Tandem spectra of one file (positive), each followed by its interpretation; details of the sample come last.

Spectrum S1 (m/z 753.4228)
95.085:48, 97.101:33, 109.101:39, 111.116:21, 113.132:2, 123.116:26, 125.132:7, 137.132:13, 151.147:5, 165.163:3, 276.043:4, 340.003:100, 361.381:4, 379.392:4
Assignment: Small ions: 137.132 C10H17+, 125.132 C9H17+, 123.116 C9H15+, 111.116 C8H15+, 109.101 C8H13+, 97.101 C7H13+, 95.085 C7H11+. Formula: undetermined. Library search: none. tR 64.3 min.

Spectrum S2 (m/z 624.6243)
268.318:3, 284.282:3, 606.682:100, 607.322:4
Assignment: Composition C40H82NO3+; not identified further. A better scan would help confirm this. Some main peaks are unassigned, so the spectrum may be mixed. tR 64.6 min.

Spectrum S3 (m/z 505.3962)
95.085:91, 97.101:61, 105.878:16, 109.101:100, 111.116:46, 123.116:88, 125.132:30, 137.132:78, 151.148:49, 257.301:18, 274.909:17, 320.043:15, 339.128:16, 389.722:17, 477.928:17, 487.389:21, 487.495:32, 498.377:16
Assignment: Ion formula probably C30H53N2O4+. A better scan would help confirm this. Confidence 0.73. tR 64.9 min.
Assigned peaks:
m/z 95.085 C7H11+
m/z 97.101 C7H13+
m/z 109.101 C8H13+
m/z 111.116 C8H15+
m/z 123.116 C9H15+
m/z 125.132 C9H17+
m/z 137.132 C10H17+
m/z 151.148 C11H19+
m/z 487.389 C30H51N2O3+ (loss of H2O)

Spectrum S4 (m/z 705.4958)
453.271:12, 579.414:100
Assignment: Ion formula probably C45H70O4P+. A better scan would help confirm this. Some main peaks are unassigned, so the spectrum may be mixed. tR 65.0 min.

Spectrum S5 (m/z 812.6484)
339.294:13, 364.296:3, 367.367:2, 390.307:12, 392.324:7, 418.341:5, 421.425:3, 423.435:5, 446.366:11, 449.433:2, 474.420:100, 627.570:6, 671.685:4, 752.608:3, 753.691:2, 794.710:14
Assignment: Likely formula C47H90NO7P ([M+H]+, ion C47H91NO7P+). Likely class: Glycerophospholipids. A better scan would help confirm this. Confidence 0.92. tR 65.0 min.
Assigned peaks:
m/z 418.341 C23H49NO3P+
m/z 627.570 C42H75O3+ (loss of C5H16NO4P)

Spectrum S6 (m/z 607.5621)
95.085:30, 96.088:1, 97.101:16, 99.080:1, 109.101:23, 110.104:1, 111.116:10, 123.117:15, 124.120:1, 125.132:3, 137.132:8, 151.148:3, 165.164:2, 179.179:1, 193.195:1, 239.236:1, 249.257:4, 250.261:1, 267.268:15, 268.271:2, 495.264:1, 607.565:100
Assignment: Composition C39H75O4+; not identified further. Likely class: Glycerolipids. Confidence 1.00. tR 65.2 min.
Assigned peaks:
m/z 95.085 C7H11+
m/z 97.101 C7H13+
m/z 109.101 C8H13+
m/z 111.116 C8H15+
m/z 123.117 C9H15+
m/z 125.132 C9H17+
m/z 137.132 C10H17+
m/z 151.148 C11H19+
m/z 165.164 C12H21+
m/z 249.257 C18H33+
m/z 267.268 C18H35O+
m/z 607.565 precursor

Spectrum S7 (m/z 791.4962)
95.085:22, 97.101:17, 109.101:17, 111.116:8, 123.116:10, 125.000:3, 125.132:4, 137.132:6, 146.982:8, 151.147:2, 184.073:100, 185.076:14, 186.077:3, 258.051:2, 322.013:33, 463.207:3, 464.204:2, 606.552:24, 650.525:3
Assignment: Small ions: 137.132 C10H17+, 123.116 C9H15+, 111.116 C8H15+, 109.101 C8H13+, 97.101 C7H13+, 95.085 C7H11+. Formula: undetermined. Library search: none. tR 65.3 min.

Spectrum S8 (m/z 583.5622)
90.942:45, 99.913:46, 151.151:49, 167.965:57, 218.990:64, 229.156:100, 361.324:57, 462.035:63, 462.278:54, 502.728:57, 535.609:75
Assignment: Ion formula probably C37H75O4+. A better scan would help confirm this. tR 65.3 min.

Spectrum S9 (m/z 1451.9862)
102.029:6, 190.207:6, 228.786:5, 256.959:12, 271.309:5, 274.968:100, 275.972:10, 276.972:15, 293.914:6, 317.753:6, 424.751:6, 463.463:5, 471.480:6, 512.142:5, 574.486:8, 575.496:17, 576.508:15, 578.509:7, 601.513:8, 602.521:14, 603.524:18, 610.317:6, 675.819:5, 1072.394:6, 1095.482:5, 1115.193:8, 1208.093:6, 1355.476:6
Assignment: Ion formula probably C81H145O17P2+. Another ion of the same compound would help confirm this. tR 65.6 min.

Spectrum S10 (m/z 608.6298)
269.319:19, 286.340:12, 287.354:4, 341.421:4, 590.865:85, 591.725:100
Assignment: Ion formula probably C40H82NO2+. Some main peaks are unassigned, so the spectrum may be mixed. tR 65.6 min.

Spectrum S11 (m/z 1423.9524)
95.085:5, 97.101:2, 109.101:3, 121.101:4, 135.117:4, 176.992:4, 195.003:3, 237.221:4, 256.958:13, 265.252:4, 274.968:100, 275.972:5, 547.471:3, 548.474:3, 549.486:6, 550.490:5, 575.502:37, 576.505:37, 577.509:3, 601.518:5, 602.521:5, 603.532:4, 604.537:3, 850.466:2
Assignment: A weak lead: CL 68:4, C77H142O17P2, [M+Na]+. Confidence 0.51. tR 65.8 min.
Assigned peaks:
m/z 95.085 C7H11+
m/z 176.992 C3H7NaO5P+
m/z 256.958 C3H8NaO8P2+
m/z 265.252 C18H33O+
m/z 274.968 C3H10NaO9P2+

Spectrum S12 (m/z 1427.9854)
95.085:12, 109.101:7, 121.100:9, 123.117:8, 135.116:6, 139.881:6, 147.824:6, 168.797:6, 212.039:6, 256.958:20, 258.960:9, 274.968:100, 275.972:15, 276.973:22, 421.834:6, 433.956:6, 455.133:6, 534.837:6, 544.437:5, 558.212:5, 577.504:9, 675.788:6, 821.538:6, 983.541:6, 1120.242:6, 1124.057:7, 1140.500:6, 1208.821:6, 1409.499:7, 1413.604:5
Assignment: Ion formula probably C79H145O17P2+. tR 65.9 min.

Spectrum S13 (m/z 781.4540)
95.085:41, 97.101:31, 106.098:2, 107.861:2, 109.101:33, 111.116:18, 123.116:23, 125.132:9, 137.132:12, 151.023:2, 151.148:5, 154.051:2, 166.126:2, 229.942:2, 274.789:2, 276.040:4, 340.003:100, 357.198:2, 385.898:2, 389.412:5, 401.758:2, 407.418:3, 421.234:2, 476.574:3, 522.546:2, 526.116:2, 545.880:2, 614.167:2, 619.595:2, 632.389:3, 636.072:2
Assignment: Small ions: 151.148 C11H19+, 137.132 C10H17+, 125.132 C9H17+, 123.116 C9H15+, 111.116 C8H15+, 109.101 C8H13+, 97.101 C7H13+, 95.085 C7H11+. Formula: undetermined. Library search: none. tR 66.0 min.

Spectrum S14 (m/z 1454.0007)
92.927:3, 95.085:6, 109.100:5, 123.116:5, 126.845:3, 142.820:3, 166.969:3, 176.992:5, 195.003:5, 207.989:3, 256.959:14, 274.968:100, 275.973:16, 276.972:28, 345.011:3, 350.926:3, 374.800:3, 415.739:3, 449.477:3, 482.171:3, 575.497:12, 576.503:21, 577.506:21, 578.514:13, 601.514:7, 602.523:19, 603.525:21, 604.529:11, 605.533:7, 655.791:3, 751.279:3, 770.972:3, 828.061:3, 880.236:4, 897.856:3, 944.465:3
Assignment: Ion formula probably C81H147O17P2+. Another ion of the same compound would help confirm this. tR 66.1 min.

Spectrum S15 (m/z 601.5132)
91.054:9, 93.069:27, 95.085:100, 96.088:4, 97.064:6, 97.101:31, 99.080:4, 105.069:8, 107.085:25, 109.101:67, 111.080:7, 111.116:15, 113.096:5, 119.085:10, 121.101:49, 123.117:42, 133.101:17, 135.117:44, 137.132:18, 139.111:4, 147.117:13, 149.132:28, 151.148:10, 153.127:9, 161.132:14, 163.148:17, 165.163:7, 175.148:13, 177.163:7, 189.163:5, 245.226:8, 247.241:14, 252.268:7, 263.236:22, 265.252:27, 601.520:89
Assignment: Likely formula C39H70O5 ([M+H-H2O]+, ion C39H69O4+). Confidence 0.84. tR 66.4 min.
Assigned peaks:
m/z 91.054 C7H7+
m/z 93.069 C7H9+
m/z 95.085 C7H11+
m/z 97.064 C6H9O+
m/z 97.101 C7H13+
m/z 105.069 C8H9+
m/z 107.085 C8H11+
m/z 109.101 C8H13+
m/z 111.080 C7H11O+
m/z 111.116 C8H15+
m/z 113.096 C7H13O+
m/z 119.085 C9H11+
m/z 121.101 C9H13+
m/z 123.117 C9H15+
m/z 133.101 C10H13+
m/z 135.117 C10H15+
m/z 137.132 C10H17+
m/z 147.117 C11H15+
m/z 149.132 C11H17+
m/z 151.148 C11H19+
m/z 153.127 C10H17O+
m/z 161.132 C12H17+
m/z 163.148 C12H19+
m/z 165.163 C12H21+
m/z 175.148 C13H19+
m/z 177.163 C13H21+
m/z 189.163 C14H21+
m/z 245.226 C18H29+
m/z 247.241 C18H31+
m/z 263.236 C18H31O+
m/z 265.252 C18H33O+
m/z 601.520 precursor

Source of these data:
Source: Homo sapiens
MS platform: LTQ Orbitrap Velos
Study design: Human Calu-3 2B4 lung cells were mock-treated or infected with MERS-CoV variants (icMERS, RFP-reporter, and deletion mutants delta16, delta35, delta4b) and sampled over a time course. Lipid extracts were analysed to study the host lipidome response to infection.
Time: 0 hours
Method: lipidomics, positive mode
Material: Calu-3 2B4 cells
Treatment: MERS-CoV delta16 mutant infection
Title: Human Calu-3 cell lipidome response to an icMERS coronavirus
